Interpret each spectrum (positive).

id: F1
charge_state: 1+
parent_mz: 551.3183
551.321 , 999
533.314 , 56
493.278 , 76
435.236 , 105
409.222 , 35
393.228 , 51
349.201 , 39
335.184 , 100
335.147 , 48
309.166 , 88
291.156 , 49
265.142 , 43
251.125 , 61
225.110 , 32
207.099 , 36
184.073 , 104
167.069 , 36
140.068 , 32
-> No annotation. Retention time: 283 s.

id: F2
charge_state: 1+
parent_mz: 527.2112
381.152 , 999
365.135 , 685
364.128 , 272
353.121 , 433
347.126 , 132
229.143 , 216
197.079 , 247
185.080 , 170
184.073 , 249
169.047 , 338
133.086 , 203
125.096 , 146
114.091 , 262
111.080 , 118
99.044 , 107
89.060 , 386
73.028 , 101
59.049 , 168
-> Ion formula probably C23H36NaO12+. Estimated probability 0.77. Retention time: 270 s.

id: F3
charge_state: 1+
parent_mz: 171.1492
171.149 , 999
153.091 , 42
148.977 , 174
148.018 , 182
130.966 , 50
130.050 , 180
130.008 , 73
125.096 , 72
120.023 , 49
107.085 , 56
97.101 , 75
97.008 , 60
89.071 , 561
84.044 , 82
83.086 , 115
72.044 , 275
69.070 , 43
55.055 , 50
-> Likely formula C9H18N2O ([M+H]+, ion C9H19N2O+). Estimated probability 0.89. Retention time: 271 s.
Ranked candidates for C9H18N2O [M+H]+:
3-Cyclohexyl-1,1-dimethylurea, CN(C)C(=O)NC1CCCCC1 (0.14)
none of these (0.86)

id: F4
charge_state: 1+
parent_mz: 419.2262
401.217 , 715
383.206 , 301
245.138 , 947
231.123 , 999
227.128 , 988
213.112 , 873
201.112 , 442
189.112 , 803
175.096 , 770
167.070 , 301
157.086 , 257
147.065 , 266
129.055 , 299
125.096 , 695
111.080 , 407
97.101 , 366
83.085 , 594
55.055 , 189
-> Neutral losses: H2O to 401.217, 2 H2O to 383.206. Ion formula probably C20H35O9+. Retention time: 273 s.

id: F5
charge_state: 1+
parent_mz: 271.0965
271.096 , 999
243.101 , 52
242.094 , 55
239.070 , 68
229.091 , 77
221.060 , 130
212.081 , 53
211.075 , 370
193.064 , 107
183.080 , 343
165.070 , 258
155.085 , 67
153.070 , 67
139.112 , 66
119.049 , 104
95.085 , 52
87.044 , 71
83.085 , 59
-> Neutral losses: CO to 243.101, CH4O to 239.070, C2H4O2 to 211.075. [M+H]+ of C16H14O4; a weak lead is COc1cc(C=Cc2ccc(O)c(C=O)c2)ccc1O or something close to it. Class: Stilbenes. Estimated probability 0.50. Retention time: 271 s.
Ranked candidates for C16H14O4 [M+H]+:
COc1cc(C=Cc2ccc(O)c(C=O)c2)ccc1O (0.12)
COc1cc(C=Cc2ccc(O)cc2)cc(C=O)c1O (in silico) (0.05)
none of these (0.83)

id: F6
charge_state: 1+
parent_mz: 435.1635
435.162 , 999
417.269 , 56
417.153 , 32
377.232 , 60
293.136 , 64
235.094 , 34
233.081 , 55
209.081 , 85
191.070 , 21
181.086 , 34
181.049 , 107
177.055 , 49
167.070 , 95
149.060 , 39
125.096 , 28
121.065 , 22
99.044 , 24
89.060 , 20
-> Neutral losses: H2O to 417.153. Small ions: 125.096 C8H13O+, 121.065 C8H9O+, 99.044 C5H7O2+, 89.060 C4H9O2+. Often a marker: 89.060 (polyethylene glycol unit); isomers are possible. Ranked ion formulas (unconfirmed): C20H28NaO9+ 0.16. Retention time: 283 s.

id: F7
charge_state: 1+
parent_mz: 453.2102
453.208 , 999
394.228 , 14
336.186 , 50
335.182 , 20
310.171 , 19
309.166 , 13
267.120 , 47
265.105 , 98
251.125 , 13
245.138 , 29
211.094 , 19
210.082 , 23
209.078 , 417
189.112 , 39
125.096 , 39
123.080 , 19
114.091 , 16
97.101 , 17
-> Ion formula probably C21H34NaO9+. Estimated probability 0.61. Retention time: 272 s.

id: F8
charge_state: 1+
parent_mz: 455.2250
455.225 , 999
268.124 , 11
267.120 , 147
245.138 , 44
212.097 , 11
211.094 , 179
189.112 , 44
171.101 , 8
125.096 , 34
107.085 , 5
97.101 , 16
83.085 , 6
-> Ion formula probably C21H36NaO9+. Retention time: 285 s.

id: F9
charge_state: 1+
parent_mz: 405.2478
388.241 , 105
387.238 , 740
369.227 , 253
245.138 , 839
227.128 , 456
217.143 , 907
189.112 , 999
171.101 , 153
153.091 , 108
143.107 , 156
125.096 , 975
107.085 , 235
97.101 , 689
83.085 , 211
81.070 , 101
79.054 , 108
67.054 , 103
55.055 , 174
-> Neutral losses: H2O to 387.238, 2 H2O to 369.227. Ion formula probably C20H37O8+. Retention time: 277 s.

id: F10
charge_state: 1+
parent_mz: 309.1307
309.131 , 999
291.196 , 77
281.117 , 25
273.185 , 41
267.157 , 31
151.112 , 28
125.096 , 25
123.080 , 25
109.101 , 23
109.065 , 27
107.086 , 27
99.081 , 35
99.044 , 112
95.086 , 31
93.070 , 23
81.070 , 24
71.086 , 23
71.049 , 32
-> [M+Na]+ of C14H22O6; best candidate, uncertain: C=C(C)C(=O)OCCOCCOCCOC(=O)C(=C)C. This ion alone may not settle the call. Estimated probability 0.62. Retention time: 282 s.

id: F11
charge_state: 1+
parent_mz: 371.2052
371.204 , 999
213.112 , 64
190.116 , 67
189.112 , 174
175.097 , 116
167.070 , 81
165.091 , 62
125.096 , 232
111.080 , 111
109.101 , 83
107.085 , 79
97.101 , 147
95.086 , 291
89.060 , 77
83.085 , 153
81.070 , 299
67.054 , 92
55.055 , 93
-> Small ions: 125.096 C8H13O+, 111.080 C7H11O+, 97.101 C7H13+, 95.086 C7H11+, 83.085 C6H11+, 81.070 C6H9+, 67.054 C5H7+, 55.055 C4H7+. Ranked ion formulas (unconfirmed): C19H31O7+ 0.41. Retention time: 276 s.

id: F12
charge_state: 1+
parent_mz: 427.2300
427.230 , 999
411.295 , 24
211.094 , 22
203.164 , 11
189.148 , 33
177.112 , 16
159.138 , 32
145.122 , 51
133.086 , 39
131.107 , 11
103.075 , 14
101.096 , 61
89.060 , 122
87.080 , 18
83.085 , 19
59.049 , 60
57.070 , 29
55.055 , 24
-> Ion formula probably C20H36NaO8+. Estimated probability 0.66. Retention time: 279 s.
Ranked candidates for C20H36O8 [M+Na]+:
bis[2-(2-butoxyethoxy)ethyl] (Z)-but-2-enedioate, CCCCOCCOCCOC(=O)C=CC(=O)OCCOCCOCCCC (0.14)
none of these (0.86)

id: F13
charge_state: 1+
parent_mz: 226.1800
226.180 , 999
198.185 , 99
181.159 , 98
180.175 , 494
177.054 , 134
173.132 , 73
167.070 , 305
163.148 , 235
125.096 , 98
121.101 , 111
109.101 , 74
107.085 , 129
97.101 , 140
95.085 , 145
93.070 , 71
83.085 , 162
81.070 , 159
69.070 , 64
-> Neutral losses: CO to 198.185, CH3NO to 181.159, CH2O2 to 180.175. Ion formula probably C13H24NO2+. Estimated probability 0.81. Retention time: 273 s.

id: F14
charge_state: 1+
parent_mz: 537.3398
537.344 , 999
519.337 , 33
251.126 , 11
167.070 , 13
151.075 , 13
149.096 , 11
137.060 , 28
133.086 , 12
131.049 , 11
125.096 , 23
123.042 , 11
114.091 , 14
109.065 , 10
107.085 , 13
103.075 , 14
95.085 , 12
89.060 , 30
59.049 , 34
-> Small ions: 137.060 C8H9O2+, 133.086 C6H13O3+, 125.096 C8H13O+, 114.091 C6H12NO+, 107.085 C8H11+, 103.075 C5H11O2+, 89.060 C4H9O2+, 59.049 C3H7O+. Often a marker: 133.086 (polyethylene glycol unit), 89.060 (polyethylene glycol unit); isomers are possible. Retention time: 276 s.

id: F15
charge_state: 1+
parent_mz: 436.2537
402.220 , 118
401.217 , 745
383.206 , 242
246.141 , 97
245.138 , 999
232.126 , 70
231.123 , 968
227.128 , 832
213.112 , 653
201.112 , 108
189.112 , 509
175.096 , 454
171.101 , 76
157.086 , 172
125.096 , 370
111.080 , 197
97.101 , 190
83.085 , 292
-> Neutral losses: H2O + NH3 to 401.217. Ion formula probably C20H38NO9+. Retention time: 273 s.

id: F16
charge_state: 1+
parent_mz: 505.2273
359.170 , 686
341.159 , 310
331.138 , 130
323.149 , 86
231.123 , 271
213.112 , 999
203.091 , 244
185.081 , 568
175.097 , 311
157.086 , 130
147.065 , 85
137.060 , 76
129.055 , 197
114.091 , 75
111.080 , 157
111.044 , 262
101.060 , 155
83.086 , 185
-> Neutral losses: C6H10O4 to 359.170. Ion formula probably C23H37O12+. Retention time: 268 s.

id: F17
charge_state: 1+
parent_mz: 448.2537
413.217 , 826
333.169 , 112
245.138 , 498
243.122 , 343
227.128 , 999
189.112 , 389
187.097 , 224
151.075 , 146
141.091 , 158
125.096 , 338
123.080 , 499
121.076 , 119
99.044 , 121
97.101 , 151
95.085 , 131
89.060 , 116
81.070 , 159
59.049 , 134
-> Neutral losses: H2O + NH3 to 413.217. Ion formula probably C21H38NO9+. Retention time: 273 s.

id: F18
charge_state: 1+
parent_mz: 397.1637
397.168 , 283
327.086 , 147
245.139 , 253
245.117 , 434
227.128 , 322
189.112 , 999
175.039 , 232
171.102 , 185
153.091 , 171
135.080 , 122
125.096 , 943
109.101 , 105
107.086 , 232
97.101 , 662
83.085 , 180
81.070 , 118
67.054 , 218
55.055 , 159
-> Ion formula probably C23H25O6+. Estimated probability 0.56. Retention time: 285 s.

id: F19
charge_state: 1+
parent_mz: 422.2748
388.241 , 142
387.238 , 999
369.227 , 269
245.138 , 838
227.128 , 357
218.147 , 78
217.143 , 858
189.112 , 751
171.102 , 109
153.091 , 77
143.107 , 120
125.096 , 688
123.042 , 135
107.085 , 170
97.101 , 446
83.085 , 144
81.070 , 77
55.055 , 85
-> Neutral losses: H2O + NH3 to 387.238. Ion formula probably C20H40NO8+. Retention time: 277 s.

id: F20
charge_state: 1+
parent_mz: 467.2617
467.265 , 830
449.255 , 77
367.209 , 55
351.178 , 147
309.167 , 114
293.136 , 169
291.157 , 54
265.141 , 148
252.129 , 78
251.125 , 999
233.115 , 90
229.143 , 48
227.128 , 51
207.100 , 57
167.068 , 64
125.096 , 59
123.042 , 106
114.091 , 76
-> Small ions: 125.096 C8H13O+, 114.091 C6H12NO+. Ranked ion formulas (unconfirmed): C23H40NaO8+ 0.24. Retention time: 266 s.

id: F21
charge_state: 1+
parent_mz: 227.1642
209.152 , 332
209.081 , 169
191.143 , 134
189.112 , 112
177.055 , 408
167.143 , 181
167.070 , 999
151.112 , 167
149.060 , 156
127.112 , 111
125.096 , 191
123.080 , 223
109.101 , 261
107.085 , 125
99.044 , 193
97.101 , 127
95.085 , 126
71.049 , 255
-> Neutral losses: 2 H2O to 191.143, C2H4O2 to 167.143. Likely formula C13H22O3 ([M+H]+, ion C13H23O3+). Estimated probability 0.94. Retention time: 280 s.

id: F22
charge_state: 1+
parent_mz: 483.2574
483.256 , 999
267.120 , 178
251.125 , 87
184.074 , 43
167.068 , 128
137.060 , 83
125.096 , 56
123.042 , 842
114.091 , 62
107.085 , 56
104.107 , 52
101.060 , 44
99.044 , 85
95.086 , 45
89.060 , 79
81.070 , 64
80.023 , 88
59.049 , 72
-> Ion formula probably C23H40NaO9+. Estimated probability 0.59. Retention time: 283 s.

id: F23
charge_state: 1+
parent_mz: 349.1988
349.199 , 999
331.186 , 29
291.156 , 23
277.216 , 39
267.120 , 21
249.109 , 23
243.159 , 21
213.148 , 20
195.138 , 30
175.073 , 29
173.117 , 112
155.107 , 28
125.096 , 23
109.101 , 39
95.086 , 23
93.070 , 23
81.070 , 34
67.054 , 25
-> Ion formula probably C18H30NaO5+. Estimated probability 0.67. Retention time: 276 s.

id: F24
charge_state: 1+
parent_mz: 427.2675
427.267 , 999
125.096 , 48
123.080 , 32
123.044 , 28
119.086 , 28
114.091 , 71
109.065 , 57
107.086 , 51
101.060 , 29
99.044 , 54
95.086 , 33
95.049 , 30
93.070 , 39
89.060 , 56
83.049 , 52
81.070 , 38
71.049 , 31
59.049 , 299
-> Small ions: 125.096 C8H13O+, 114.091 C6H12NO+, 109.065 C7H9O+, 107.086 C8H11+, 99.044 C5H7O2+, 89.060 C4H9O2+, 83.049 C5H7O+, 59.049 C3H7O+. Often a marker: 89.060 (polyethylene glycol unit); isomers are possible. Retention time: 266 s.

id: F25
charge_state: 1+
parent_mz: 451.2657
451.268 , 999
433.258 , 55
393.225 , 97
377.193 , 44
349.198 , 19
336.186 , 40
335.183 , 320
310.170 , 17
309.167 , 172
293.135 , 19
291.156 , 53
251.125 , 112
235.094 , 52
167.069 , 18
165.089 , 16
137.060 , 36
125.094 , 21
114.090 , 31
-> Ion formula probably C23H40NaO7+. A better scan would help confirm this. Estimated probability 0.67. Retention time: 272 s.

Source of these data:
Source given for the study: built environment
Acquired on: Q Exactive
Preparation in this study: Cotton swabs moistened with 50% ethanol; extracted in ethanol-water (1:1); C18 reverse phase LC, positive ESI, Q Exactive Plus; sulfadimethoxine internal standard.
Surface location: couch_Rarmrest
Extract: 50% ethanol
Setting: office building
Material: cloth surface swab
Method: C18 positive ESI Q Exactive Plus
Dataset: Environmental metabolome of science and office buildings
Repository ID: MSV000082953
